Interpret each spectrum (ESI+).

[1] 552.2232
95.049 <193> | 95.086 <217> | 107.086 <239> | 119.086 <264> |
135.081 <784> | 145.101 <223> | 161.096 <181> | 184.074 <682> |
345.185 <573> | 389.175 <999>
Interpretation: By mass alone: 135.081 C9H11O+, 119.086 C9H11+, 107.086 C8H11+. Formula candidates: C30H34NO9+ (100% of fragment height). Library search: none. Eluted at 9.7 min.

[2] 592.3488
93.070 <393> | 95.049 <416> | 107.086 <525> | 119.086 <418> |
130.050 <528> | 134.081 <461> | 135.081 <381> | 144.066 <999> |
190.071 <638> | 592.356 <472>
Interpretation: Formula candidates: C32H50NO9+ (100% of fragment height). Assuming C32H50NO9+: main product ions: 190.071 C7H12NO5+, 107.086 C8H11+. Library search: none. Eluted at 9.8 min.

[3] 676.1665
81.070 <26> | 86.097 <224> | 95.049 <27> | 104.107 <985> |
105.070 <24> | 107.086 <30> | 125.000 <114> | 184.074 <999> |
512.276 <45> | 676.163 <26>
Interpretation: By mass alone: 104.107 C5H14NO+, 86.097 C5H12N+. Often a marker: 104.107 (choline); isomers are possible. Formula candidates: C34H30NO14+ (87% of fragment height). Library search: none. Eluted at 9.6 min.

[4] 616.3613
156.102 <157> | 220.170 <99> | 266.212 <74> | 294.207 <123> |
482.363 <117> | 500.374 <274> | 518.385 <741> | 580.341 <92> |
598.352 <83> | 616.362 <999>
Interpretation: Precursor loses H2O to 598.352, 2 H2O to 580.341, H3PO4 to 518.385. By mass alone: 156.102 C8H14NO2+. Formula candidates: C33H55KNO7+ (100% of fragment height). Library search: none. Eluted at 9.9 min.

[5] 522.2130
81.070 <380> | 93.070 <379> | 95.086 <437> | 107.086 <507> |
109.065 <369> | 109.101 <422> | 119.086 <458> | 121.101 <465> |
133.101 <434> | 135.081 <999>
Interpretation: Fragments: 135.081 C9H11O+, 121.101 C9H13+, 107.086 C8H11+. Best ion formula, uncertain: C29H32NO8+. Estimated probability 0.75. Eluted at 9.6 min.

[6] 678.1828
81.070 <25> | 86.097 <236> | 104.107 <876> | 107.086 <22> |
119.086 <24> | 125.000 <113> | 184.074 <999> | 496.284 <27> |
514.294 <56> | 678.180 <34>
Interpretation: By mass alone: 104.107 C5H14NO+, 86.097 C5H12N+. Often a marker: 104.107 (choline); isomers are possible. No confident formula. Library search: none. Eluted at 9.7 min.

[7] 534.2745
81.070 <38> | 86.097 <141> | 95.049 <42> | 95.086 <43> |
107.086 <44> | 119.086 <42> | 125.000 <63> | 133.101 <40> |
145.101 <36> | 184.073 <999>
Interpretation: By mass alone: 86.097 C5H12N+. Formula candidates: C25H46NO7P2+ (100% of fragment height). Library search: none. Eluted at 9.8 min.

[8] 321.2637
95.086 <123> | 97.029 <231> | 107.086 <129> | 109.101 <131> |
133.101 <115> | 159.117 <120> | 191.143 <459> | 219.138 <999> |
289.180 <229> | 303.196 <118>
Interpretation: Composition C17H37O5+; not identified further. Another ion of the same compound would help confirm this. Eluted at 9.9 min.

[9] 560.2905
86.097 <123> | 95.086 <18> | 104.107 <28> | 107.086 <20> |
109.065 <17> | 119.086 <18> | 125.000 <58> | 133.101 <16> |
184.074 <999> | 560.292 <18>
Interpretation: By mass alone: 86.097 C5H12N+. Formula candidates: C27H48NO7P2+ (97% of fragment height). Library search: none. Eluted at 9.9 min.

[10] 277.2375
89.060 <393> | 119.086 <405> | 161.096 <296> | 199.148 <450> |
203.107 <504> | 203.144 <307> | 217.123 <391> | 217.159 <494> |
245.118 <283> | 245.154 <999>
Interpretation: Composition C15H33O4+; not identified further. Some main peaks are unassigned, so the spectrum may be mixed. Eluted at 9.9 min.

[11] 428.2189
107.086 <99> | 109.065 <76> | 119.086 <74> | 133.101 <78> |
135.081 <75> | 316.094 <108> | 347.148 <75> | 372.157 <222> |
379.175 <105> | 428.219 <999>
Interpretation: Precursor loses C4H8 to 372.157. By mass alone: 133.101 C10H13+, 109.065 C7H9O+, 107.086 C8H11+. No confident formula. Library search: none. Eluted at 9.6 min.

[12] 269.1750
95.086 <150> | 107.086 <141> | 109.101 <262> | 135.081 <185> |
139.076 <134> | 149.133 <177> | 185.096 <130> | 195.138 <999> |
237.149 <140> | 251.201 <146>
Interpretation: Precursor loses CH4O to 237.149. Main product ions: 195.138 C12H19O2+, 149.133 C11H17+, 135.081 C9H11O+, 109.101 C8H13+, 107.086 C8H11+, 95.086 C7H11+. Ion C15H25O4+, likely [M+H]+ of C15H24O4; structure open. Estimated probability 0.87. Eluted at 9.8 min.

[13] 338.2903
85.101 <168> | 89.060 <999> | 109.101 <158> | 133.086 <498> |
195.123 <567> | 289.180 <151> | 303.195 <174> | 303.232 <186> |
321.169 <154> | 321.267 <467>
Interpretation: Tentatively 2-[2-[2-(2-nonoxyethoxy)ethoxy]ethoxy]ethanol, CCCCCCCCCOCCOCCOCCOCCO or a related isomer (C17H36O5, [M+NH4]+). Class: Organooxygen compounds. Estimated probability 0.51. Eluted at 9.9 min.
Structure candidates for C17H36O5 [M+NH4]+, most likely first: 34% 2-[2-[2-(2-nonoxyethoxy)ethoxy]ethoxy]ethanol, CCCCCCCCCOCCOCCOCCOCCO; 66% something else

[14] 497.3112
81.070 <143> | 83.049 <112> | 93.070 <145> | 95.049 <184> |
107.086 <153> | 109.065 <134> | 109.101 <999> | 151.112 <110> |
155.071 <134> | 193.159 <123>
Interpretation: Peaks explained: 109.101 C8H13+, 107.086 C8H11+, 95.049 C6H7O+, 93.070 C7H9+. Ion C27H45O8+, likely [M+H]+ of C27H44O8; structure open. Estimated probability 0.85. Eluted at 9.5 min.

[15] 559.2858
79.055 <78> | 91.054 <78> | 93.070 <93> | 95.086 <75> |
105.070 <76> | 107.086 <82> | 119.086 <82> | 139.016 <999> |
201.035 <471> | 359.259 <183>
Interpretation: Main product ions: 359.259 C23H35O3+, 201.035 C5H14O4PS+, 139.016 C3H8O4P+. Best ion formula, uncertain: C28H48O7PS+. Estimated probability 0.85. Eluted at 9.5 min.

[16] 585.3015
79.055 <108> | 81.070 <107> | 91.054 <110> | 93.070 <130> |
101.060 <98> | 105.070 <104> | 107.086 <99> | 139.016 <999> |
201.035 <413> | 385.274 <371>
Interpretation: By mass alone: 93.070 C7H9+, 91.054 C7H7+, 79.055 C6H7+. No confident formula. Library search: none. Eluted at 9.8 min.

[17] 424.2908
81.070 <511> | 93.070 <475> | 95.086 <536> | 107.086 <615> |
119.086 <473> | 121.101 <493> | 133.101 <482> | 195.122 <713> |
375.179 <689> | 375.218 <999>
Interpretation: Ion C20H42NO8+, likely [M+NH4]+ of C20H38O8; structure open. A better scan would help confirm this. Estimated probability 0.91. Eluted at 9.9 min.

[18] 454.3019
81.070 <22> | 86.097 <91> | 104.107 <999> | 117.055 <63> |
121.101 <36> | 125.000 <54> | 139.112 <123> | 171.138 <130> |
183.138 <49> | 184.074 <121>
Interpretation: Best ion formula, uncertain: C21H44NO9+. A better scan would help confirm this. Estimated probability 0.66. Eluted at 9.6 min.

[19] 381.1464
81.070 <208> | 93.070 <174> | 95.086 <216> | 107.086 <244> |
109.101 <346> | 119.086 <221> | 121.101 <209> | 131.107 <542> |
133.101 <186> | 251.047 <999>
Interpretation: By mass alone: 131.107 C7H15O2+, 109.101 C8H13+, 107.086 C8H11+. Formula candidates: C19H26O6P+ (100% of fragment height). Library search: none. Eluted at 9.8 min.

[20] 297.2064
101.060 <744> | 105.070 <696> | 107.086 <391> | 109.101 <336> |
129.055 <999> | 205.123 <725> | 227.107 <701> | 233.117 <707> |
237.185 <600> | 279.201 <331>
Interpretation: Precursor loses C2H4O2 to 237.185. Fragment formulas: 129.055 C6H9O3+, 101.060 C5H9O2+. Best ion formula, uncertain: C17H29O4+. Estimated probability 0.75. Eluted at 9.7 min.

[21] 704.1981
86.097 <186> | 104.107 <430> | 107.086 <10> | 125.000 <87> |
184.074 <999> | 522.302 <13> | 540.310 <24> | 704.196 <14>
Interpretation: By mass alone: 104.107 C5H14NO+, 86.097 C5H12N+. Often a marker: 104.107 (choline); isomers are possible. No confident formula. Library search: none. Eluted at 9.8 min.

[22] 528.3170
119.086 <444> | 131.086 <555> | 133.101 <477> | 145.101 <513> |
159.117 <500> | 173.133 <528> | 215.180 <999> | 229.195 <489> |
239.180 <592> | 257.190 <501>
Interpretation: Assigned ions: 239.180 C18H23+, 215.180 C16H23+, 131.086 C10H11+. Best ion formula, uncertain: C27H46NO9+. Estimated probability 0.60. Eluted at 9.6 min.

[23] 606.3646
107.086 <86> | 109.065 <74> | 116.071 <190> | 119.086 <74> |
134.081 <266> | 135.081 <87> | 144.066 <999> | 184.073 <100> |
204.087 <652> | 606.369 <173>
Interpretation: By mass alone: 144.066 C6H10NO3+, 134.081 C5H12NO3+, 116.071 C5H10NO2+. Formula candidates: C33H52NO9+ (100% of fragment height). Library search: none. Eluted at 9.8 min.

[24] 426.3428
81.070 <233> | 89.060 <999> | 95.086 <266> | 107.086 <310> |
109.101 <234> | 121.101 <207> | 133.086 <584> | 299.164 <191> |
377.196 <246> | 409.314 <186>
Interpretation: Ion C21H48NO7+, likely [M+NH4]+ of C21H44O7; structure open. Class: Organooxygen compounds. A better scan would help confirm this. Estimated probability 0.88. Eluted at 9.9 min.
Structure candidates for C21H44O7 [M+NH4]+, most likely first: 18% CCCCCCCCCOCCOCCOCCOCCOCCOCCO; 82% something else

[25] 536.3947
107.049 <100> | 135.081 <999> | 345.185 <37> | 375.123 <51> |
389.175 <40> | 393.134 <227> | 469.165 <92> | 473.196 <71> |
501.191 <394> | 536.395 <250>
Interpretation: Best ion formula, uncertain: C31H54NO6+. A better scan would help confirm this. Estimated probability 0.87. Eluted at 9.9 min.

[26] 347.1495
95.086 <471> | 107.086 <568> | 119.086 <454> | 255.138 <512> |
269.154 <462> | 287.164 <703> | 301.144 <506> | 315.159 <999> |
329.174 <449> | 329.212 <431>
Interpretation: Precursor loses CH2O2 to 301.144. Peaks explained: 301.144 C18H21O4+, 269.154 C18H21O2+, 255.138 C17H19O2+, 119.086 C9H11+, 107.086 C8H11+, 95.086 C7H11+. Ion C19H23O6+, likely [M+H]+ of C19H22O6; structure open. Estimated probability 0.84. Eluted at 9.8 min.

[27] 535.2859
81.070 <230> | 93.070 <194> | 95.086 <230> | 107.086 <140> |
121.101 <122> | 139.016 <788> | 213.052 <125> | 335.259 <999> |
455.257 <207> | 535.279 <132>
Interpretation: By mass alone: 95.086 C7H11+, 93.070 C7H9+, 81.070 C6H9+. Formula candidates: C26H48O7PS+ (100% of fragment height). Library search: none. Eluted at 9.6 min.

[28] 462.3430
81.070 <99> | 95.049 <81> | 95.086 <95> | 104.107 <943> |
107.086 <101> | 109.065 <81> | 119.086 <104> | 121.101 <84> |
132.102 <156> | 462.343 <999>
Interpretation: Tentatively LDGCC 14:0, CCCCCCCCCCCCCC(=O)OCC(O)COC(OCC[N+](C)(C)C)C(=O)[O-] or a related isomer (C24H47NO7, [M+H]+). Estimated probability 0.62. Eluted at 9.6 min.
Structure candidates for C24H47NO7 [M+H]+, most likely first: 41% LDGCC 14:0, CCCCCCCCCCCCCC(=O)OCC(O)COC(OCC[N+](C)(C)C)C(=O)[O-]; 59% something else

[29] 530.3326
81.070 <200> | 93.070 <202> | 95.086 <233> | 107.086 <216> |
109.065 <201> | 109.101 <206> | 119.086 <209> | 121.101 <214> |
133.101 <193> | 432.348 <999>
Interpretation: Peaks explained: 121.101 C9H13+, 119.086 C9H11+, 107.086 C8H11+, 95.086 C7H11+. Ion C27H48NO9+, likely [M+NH4]+ of C27H44O9; structure open. Estimated probability 0.89. Eluted at 9.7 min.

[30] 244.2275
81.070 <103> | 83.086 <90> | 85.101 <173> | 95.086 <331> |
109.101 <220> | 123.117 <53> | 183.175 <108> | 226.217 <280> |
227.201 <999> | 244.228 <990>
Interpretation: Precursor loses NH3 to 227.201, H2O to 226.217. Fragment formulas: 227.201 C14H27O2+, 226.217 C14H28NO+, 109.101 C8H13+, 95.086 C7H11+. Tentatively N-lauroylethanolamine, CCCCCCCCCCCC(=O)NCCO or a related isomer (C14H29NO2, [M+H]+). Class: Organonitrogen compounds. Estimated probability 0.51. Eluted at 9.7 min.
Structure candidates for C14H29NO2 [M+H]+, most likely first: 51% N-lauroylethanolamine, CCCCCCCCCCCC(=O)NCCO; 11% N-(3-hydroxypropyl)undecanamide, CCCCCCCCCCC(=O)NCCCO; 5% 2-aminoethyl dodecanoate, CCCCCCCCCCCC(=O)OCCN; 33% something else

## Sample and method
Source given for the study: Ocean Environmental Samples
Mass spectrometer: Q Exactive
Method: Q Exactive
Dataset: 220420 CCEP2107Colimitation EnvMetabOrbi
Tags: Ocean
